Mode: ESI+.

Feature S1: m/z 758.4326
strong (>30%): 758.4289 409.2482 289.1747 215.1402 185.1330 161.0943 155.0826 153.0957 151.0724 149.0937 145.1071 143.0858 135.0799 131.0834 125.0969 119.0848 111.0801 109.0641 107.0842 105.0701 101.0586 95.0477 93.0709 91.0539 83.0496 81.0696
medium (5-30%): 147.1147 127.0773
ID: Tentative composition C38H64NO14+. This scan alone may not settle the call. Retention 175 s.

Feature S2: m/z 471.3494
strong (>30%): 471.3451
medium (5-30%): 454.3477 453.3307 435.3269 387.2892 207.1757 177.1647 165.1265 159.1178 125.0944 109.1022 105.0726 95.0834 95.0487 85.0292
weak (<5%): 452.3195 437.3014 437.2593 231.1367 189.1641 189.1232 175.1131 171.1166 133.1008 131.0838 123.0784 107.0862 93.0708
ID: Tentative composition C30H47O4+. Retention 185 s.

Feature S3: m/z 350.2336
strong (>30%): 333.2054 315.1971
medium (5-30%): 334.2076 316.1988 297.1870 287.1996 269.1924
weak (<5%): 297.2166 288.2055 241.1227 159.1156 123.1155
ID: Likely formula C20H28O4 ([M+NH4]+, ion C20H32NO4+). This scan alone may not settle the call. Retention 195 s.
Peaks:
- 333.2054 C20H29O4+ loss of NH3
- 315.1971 C20H27O3+ loss of H2O + NH3
- 287.1996 C19H27O2+ loss of CH5NO2

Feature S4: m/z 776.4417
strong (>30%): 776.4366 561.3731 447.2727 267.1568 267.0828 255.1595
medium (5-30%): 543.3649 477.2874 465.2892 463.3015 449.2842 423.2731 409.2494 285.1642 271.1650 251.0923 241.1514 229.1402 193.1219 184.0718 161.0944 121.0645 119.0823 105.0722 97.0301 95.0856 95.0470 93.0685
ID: Small ions: 95.0856 C7H11+. No confident formula. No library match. Retention 175 s.

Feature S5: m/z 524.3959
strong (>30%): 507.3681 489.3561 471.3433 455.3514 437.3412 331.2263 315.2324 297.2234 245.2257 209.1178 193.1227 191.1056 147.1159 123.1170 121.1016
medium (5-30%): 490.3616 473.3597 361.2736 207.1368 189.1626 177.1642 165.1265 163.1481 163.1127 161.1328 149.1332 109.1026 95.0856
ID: Likely formula C30H50O6 ([M+NH4]+, ion C30H54NO6+). Retention 175 s.
Peaks:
- 507.3681 C30H51O6+ loss of NH3
- 489.3561 C30H49O5+ loss of H2O + NH3
- 361.2736 C23H37O3+
- 245.2257 C18H29+
- 209.1178 C12H17O3+
- 207.1368 C13H19O2+
- 193.1227 C12H17O2+
- 191.1056 C12H15O2+
- 177.1642 C13H21+
- 165.1265 C11H17O+
- 95.0856 C7H11+

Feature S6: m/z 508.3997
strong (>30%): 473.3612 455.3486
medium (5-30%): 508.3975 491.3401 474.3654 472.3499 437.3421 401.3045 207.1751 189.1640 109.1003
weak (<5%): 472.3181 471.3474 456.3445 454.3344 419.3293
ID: Tentative composition C30H54NO5+. This scan alone may not settle the call. Retention 190 s.
Peaks:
- 508.3975 C30H54NO5+ (precursor)
- 473.3612 C30H49O4+ loss of H2O + NH3
- 437.3421 C30H45O2+ loss of H9NO3
- 419.3293 C30H43O+ loss of H11NO4
- 207.1751 C14H23O+
- 189.1640 C14H21+
- 109.1003 C8H13+

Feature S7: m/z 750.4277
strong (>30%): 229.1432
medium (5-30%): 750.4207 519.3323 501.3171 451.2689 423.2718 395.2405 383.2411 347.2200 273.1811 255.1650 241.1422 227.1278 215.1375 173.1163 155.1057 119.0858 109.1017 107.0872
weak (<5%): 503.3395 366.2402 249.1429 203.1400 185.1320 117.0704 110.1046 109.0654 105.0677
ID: Small ions: 119.0858 C9H11+, 109.1017 C8H13+. No confident formula. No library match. Retention 177 s.

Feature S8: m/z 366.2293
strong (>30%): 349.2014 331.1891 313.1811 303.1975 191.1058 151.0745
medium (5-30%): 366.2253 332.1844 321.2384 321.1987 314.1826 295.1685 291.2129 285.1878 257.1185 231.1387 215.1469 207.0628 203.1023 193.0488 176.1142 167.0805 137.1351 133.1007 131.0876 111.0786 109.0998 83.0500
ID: Tentative composition C20H32NO5+. Retention 177 s.
Peaks:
- 366.2253 C20H32NO5+ (precursor)
- 349.2014 C20H29O5+ loss of NH3
- 332.1844 C19H26NO4+ loss of CH6O
- 331.1891 C20H27O4+ loss of H2O + NH3
- 313.1811 C20H25O3+ loss of 2 H2O + NH3
- 295.1685 C20H23O2+ loss of H9NO3
- 231.1387 C15H19O2+
- 193.0488 C10H9O4+
- 191.1058 C12H15O2+
- 151.0745 C9H11O2+
- 83.0500 C5H7O+

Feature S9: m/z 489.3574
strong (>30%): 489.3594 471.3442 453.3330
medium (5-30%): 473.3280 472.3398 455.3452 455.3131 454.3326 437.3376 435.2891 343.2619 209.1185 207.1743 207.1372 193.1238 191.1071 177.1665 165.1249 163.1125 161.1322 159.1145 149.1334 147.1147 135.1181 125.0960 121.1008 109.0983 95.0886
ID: Composition C30H49O5+; not identified further. Retention 177 s.

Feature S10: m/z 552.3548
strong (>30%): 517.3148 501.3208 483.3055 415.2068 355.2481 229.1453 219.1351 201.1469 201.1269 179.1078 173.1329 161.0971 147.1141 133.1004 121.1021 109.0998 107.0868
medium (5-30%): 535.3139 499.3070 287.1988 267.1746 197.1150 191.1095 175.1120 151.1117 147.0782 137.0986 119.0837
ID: Tentative composition C30H50NO8+. Another ion of the same compound would help confirm this. Retention 194 s.

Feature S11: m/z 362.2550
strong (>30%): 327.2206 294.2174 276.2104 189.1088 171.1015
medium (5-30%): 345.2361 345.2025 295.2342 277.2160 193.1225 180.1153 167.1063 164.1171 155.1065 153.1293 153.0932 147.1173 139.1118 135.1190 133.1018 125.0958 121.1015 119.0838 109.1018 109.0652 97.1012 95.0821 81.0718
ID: Tentative composition C18H36NO6+. This scan alone may not settle the call. Retention 189 s.

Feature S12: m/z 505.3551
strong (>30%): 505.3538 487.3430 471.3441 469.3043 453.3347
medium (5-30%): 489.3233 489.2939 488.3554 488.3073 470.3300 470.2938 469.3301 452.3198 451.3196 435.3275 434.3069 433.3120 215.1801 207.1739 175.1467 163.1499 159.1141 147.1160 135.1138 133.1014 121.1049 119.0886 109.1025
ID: Tentative composition C30H49O6+. This scan alone may not settle the call. Retention 184 s.

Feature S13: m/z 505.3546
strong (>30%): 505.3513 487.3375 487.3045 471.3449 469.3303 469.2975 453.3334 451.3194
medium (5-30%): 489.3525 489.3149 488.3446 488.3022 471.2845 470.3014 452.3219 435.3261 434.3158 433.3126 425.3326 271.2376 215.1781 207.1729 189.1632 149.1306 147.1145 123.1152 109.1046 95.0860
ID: Tentative composition C30H49O6+. Retention 180 s.

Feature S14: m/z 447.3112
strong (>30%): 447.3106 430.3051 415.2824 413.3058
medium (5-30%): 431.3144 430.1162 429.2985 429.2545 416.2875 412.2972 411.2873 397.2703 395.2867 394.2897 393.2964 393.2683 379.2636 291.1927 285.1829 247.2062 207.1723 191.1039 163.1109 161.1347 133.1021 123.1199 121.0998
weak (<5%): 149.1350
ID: Composition C27H43O5+; not identified further. This scan alone may not settle the call. Retention 191 s.

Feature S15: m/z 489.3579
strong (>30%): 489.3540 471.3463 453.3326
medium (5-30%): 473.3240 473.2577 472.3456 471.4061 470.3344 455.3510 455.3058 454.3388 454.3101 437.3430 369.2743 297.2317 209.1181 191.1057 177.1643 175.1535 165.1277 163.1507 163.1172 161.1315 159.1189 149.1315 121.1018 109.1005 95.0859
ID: Losses from the precursor: H2O to 471.3463. Small ions: 165.1277 C11H17O+, 109.1005 C8H13+, 95.0859 C7H11+. No confident formula. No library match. Retention 181 s.

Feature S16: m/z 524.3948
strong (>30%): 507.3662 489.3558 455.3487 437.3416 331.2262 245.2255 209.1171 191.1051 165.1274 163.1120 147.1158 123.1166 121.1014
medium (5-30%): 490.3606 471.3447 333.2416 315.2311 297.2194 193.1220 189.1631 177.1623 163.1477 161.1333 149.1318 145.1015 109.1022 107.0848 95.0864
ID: Likely formula C30H50O6 ([M+NH4]+, ion C30H54NO6+). Retention 176 s.
Peaks:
- 507.3662 C30H51O6+ loss of NH3
- 489.3558 C30H49O5+ loss of H2O + NH3
- 471.3447 C30H47O4+ loss of 2 H2O + NH3
- 333.2416 C21H33O3+
- 245.2255 C18H29+
- 209.1171 C12H17O3+
- 193.1220 C12H17O2+
- 189.1631 C14H21+
- 165.1274 C11H17O+
- 163.1120 C11H15O+
- 145.1015 C11H13+
- 107.0848 C8H11+
- 95.0864 C7H11+

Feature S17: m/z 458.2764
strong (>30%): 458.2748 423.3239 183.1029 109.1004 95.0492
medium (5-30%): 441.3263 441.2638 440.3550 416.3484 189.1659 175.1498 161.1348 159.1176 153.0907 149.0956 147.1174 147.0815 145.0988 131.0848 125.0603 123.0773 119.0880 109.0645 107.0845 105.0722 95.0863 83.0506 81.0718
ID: Small ions: 159.1176 C12H15+, 131.0848 C10H11+, 125.0603 C7H9O2+, 109.1004 C8H13+, 95.0863 C7H11+, 95.0492 C6H7O+. No confident formula. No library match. Retention 185 s.

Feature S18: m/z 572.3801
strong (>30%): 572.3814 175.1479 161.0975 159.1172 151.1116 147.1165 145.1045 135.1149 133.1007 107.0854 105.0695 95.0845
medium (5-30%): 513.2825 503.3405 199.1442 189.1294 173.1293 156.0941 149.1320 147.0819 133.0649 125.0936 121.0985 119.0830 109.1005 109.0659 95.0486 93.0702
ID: Likely formula C30H50O9 ([M+NH4]+, ion C30H54NO9+). This scan alone may not settle the call. Retention 194 s.
Peaks:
- 572.3814 C30H54NO9+ (precursor)
- 159.1172 C12H15+
- 156.0941 C12H12+•
- 151.1116 C10H15O+
- 133.0649 C9H9O+
- 109.1005 C8H13+
- 107.0854 C8H11+
- 105.0695 C8H9+
- 95.0486 C6H7O+
- 93.0702 C7H9+

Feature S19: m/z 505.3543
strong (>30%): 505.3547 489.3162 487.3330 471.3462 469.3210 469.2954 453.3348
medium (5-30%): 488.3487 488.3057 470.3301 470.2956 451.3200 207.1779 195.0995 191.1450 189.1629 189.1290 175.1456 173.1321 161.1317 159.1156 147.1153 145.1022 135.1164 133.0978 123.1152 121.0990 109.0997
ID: Tentative composition C30H49O6+. Another ion of the same compound would help confirm this. Retention 188 s.

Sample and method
Source given for the study: eudicotyledons
Acquired on: Maxis II q-TOF
Preparation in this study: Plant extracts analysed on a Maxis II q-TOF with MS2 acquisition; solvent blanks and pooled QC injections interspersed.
Data set: Various plant parts
